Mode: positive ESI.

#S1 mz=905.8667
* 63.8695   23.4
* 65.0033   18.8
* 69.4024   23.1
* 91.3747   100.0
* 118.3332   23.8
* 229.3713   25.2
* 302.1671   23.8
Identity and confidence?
Composition C57H113N2O5+; not identified further. Another ion of the same compound would help confirm this. Much of the strong signal is not assigned to this ion.

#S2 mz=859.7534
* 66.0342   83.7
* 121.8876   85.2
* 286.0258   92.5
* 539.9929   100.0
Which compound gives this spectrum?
Ion formula probably C53H104KO5+. Another ion of the same compound would help confirm this. Much of the strong signal is not assigned to this ion.

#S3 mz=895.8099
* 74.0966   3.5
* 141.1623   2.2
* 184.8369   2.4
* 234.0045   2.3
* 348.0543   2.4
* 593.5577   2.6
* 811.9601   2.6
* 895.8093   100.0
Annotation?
Ion formula probably C57H108NaO5+. Another ion of the same compound would help confirm this.

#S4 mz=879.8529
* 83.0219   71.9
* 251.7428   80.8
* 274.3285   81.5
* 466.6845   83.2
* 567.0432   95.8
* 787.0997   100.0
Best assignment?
Ion formula probably C55H111N2O5+. Another ion of the same compound would help confirm this. Much of the strong signal is not assigned to this ion.

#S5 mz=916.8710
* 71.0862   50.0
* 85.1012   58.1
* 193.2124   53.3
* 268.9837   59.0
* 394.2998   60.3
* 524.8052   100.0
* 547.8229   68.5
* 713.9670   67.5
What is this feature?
Ion formula probably C59H114NO5+.

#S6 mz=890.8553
* 71.0858   100.0 = C5H11+
* 85.1014   93.9 = C6H13+
* 103.9055   18.9
* 118.1334   20.1
* 231.7527   18.0
* 301.0266   22.8
* 378.2637   21.4
* 531.0482   20.4
* 591.5698   31.4 = C39H75O3+
* 617.5767   40.4 = C40H75NO3+•
* 619.6007   31.5 = C41H79O3+
* 759.0944   22.8
* 846.8375   23.1
Annotation?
Ion formula probably C57H112NO5+.

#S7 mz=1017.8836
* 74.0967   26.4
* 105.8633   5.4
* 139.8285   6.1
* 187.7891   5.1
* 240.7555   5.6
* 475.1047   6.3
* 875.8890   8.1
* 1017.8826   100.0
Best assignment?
Composition C65H118NaO6+; not identified further. Another ion of the same compound would help confirm this.

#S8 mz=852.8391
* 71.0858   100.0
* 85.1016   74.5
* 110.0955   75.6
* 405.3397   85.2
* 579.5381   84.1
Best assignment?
Likely formula C54H106O5 ([M+NH4]+, ion C54H110NO5+).

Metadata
Source: Homo sapiens
Instrument: Thermo Q Exactive Orbitrap
Study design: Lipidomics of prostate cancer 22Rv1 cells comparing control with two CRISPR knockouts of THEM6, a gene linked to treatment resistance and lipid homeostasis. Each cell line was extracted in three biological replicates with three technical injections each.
Extract: butanol-methanol 1:1
Material: prostate cancer cells
Strain: 22Rv1
Genotype: wild type control
Run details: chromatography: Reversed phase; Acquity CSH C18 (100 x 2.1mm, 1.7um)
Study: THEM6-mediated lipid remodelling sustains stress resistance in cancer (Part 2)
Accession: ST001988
